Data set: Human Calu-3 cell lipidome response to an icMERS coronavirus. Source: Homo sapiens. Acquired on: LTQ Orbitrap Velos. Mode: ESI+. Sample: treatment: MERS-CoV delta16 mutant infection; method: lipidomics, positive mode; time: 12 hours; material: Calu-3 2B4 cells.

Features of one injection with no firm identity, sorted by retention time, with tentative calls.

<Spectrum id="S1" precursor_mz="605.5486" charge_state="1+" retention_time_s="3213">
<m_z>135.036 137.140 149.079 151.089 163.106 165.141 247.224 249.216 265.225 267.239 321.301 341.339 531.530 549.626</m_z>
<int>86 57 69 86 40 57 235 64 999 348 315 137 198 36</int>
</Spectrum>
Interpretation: Composition C39H73O4+; not identified further. This scan alone may not settle the call. Much of the strong signal is not assigned to this ion.

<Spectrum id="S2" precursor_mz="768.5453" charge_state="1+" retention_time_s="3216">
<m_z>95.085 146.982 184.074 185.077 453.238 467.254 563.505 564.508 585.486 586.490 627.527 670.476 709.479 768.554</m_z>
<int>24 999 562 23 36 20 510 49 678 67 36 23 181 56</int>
<ann>"" "C2H5NaO4P+" "" "" "" "" "C36H67O4+" "" "" "" "" "" "C38H71NaO8P+" "C41H80NNaO8P+ precursor"</ann>
</Spectrum>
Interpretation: Likely formula C41H80NO8P ([M+Na]+, ion C41H80NNaO8P+).

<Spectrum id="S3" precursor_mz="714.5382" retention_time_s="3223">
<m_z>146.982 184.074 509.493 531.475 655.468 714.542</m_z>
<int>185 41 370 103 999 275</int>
<ann>"C2H5NaO4P+" "" "C33H65O3+" "C33H64NaO3+" "C35H69NaO7P+" "C38H78NNaO7P+ precursor"</ann>
</Spectrum>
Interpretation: Likely the lipid PC O-30:0 (C38H78NO7P, [M+Na]+).

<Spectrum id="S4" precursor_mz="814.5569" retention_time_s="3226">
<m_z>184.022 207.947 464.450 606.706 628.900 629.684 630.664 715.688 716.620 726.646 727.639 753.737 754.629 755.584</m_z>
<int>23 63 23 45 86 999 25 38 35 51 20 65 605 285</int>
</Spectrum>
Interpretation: Ion formula probably C44H81NO10P+. This scan alone may not settle the call. Much of the strong signal is not assigned to this ion.

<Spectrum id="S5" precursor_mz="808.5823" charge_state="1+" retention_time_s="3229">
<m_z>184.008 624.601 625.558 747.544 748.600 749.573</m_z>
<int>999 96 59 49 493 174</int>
<ann>"" "" "C42H73O3+" "" "" "C44H80NO6P+•"</ann>
</Spectrum>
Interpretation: Ion formula probably C46H83NO8P+. This scan alone may not settle the call.

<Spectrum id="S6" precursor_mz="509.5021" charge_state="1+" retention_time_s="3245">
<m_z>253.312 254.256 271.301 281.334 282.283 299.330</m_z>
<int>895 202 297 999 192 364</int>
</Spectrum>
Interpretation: Composition C32H65N2O2+; not identified further. This scan alone may not settle the call. Much of the strong signal is not assigned to this ion.

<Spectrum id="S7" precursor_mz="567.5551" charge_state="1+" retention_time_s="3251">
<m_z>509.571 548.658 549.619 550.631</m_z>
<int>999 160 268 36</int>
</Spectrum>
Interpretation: Reads as inorganic or metal-containing ion.

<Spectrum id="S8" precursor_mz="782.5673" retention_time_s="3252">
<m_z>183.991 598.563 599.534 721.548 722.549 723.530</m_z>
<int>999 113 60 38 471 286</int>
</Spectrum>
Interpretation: Ion formula probably C44H81NO8P+.

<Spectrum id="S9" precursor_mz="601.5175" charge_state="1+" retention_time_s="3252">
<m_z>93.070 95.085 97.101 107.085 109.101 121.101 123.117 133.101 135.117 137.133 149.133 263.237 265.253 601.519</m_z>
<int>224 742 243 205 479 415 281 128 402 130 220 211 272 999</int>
<ann>"C7H9+" "C7H11+" "C7H13+" "C8H11+" "C8H13+" "C9H13+" "C9H15+" "C10H13+" "C10H15+" "C10H17+" "C11H17+" "C18H31O+" "C18H33O+" "C39H69O4+ precursor"</ann>
</Spectrum>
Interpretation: Likely formula C39H70O5 ([M+H-H2O]+, ion C39H69O4+).

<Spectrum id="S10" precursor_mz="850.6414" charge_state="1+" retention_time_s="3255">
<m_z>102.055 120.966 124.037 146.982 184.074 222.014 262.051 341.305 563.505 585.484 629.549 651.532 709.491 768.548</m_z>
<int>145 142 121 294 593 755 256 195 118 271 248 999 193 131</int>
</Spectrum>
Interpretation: Low-mass fragments fit 102.055 C4H8NO2+.

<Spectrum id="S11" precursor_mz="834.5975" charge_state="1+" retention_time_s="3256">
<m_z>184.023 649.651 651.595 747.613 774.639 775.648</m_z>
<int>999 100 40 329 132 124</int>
<ann>"C7H6NO5+" "" "" "" "" ""</ann>
</Spectrum>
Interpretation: Tentatively the lipid PC 40:6 (C48H84NO8P, [M+H]+).

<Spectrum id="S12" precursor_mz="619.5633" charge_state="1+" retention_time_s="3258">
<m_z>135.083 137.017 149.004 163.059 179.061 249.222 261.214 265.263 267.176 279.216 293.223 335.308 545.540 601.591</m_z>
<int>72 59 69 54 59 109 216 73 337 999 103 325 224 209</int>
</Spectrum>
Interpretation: Composition C40H75O4+; not identified further. This scan alone may not settle the call. Much of the strong signal is not assigned to this ion.

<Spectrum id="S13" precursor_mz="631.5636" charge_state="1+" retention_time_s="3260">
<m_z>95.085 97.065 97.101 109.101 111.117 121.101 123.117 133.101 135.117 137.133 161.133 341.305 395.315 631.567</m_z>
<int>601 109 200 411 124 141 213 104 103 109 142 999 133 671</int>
<ann>"C7H11+" "C6H9O+" "C7H13+" "C8H13+" "C8H15+" "C9H13+" "C9H15+" "C10H13+" "C10H15+" "C10H17+" "C12H17+" "C21H41O3+" "C24H43O4+" "C41H75O4+ precursor"</ann>
</Spectrum>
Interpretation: Likely formula C41H76O5 ([M+H-H2O]+, ion C41H75O4+). Likely class: Glycerolipids.

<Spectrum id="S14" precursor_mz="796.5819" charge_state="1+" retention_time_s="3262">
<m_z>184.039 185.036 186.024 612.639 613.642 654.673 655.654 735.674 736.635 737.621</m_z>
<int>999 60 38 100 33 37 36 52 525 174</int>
<ann>"C11H6NO2+" "C8H10O3P+" "" "" "" "" "" "" "" ""</ann>
</Spectrum>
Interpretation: Ion formula probably C45H83NO8P+.

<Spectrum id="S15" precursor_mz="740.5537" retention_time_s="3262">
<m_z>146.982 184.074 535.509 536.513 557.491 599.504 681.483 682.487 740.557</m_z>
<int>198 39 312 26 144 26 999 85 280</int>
<ann>"C2H5NaO4P+" "" "" "" "" "" "C37H71NaO7P+" "" "C40H80NNaO7P+ precursor"</ann>
</Spectrum>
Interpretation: Tentatively the lipid PC O-32:1 (C40H80NO7P, [M+Na]+).

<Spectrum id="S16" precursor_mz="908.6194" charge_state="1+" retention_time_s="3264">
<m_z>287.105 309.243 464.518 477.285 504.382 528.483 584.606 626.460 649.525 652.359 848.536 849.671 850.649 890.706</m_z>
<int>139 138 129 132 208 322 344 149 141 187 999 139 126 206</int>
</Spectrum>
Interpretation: Ion formula probably C47H91NO13P+.

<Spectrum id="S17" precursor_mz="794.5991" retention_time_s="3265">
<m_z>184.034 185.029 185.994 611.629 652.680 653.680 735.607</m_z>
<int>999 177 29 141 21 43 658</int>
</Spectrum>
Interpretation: Ion formula probably C46H85NO7P+. This scan alone may not settle the call. Much of the strong signal is not assigned to this ion.

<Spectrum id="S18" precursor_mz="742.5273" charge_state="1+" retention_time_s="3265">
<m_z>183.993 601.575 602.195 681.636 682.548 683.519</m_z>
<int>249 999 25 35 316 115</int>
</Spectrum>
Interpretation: Tentative formulas, best first: C41H78NO6P2+ (score 0.29, explains 88%).

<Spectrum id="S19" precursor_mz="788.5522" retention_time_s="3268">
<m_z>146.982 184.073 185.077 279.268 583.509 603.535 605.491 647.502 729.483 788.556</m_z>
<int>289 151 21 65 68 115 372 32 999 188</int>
<ann>"C2H5NaO4P+" "" "" "C19H35O+" "" "" "" "" "C41H71NaO7P+" "C44H80NNaO7P+ precursor"</ann>
</Spectrum>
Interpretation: Likely the lipid PC O-36:5 (C44H80NO7P, [M+Na]+).

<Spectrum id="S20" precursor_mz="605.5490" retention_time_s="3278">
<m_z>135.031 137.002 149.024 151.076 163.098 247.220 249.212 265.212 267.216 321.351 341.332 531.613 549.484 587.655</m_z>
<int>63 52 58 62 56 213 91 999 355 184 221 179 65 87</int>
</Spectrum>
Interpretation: Composition C39H73O4+; not identified further. This scan alone may not settle the call. Much of the strong signal is not assigned to this ion.

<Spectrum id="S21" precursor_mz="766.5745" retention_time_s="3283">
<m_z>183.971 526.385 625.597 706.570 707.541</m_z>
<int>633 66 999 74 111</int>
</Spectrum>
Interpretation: Ion formula probably C44H81NO7P+. This scan alone may not settle the call.

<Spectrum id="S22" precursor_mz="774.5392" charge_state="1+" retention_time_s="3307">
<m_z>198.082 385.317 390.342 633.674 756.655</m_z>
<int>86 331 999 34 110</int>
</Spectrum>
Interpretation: Composition C45H77NO7P+; not identified further. Likely class: Glycerophospholipids. This scan alone may not settle the call.

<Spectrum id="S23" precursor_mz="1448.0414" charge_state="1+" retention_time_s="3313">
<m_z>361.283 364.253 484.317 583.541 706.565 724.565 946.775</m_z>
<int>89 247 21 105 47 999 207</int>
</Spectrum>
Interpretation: Composition C82H149N2O14P2+; not identified further. Another ion of the same compound would help confirm this. Much of the strong signal is not assigned to this ion.

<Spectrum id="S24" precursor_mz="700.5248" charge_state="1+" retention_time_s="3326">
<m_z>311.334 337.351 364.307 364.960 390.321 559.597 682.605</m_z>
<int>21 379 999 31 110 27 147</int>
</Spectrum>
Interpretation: Ion formula probably C39H75NO7P+.

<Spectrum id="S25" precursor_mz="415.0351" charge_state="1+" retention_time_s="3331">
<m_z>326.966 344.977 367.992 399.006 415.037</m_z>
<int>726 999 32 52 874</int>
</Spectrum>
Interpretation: Reads as inorganic or metal-containing ion.

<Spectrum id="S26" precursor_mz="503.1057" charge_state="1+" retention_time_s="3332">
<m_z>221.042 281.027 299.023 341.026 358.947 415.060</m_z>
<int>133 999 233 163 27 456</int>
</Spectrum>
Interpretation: Likely nickel adduct ion: NiC15H31N3O10S+.

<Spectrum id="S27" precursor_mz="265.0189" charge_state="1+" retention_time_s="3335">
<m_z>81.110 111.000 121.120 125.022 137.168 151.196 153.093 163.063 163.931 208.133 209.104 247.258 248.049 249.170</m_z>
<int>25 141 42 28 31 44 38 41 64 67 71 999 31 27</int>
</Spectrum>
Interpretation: Reads as inorganic or metal-containing ion. This scan alone may not settle the call.

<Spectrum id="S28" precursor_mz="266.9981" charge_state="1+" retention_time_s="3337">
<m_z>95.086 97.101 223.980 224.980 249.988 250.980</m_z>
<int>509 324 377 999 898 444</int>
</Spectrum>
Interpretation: Reads as inorganic or metal-containing ion.

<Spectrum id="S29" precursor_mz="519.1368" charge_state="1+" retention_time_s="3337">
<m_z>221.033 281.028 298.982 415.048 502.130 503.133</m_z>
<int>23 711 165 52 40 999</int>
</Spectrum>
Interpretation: Reads as siloxane background ion. This scan alone may not settle the call.
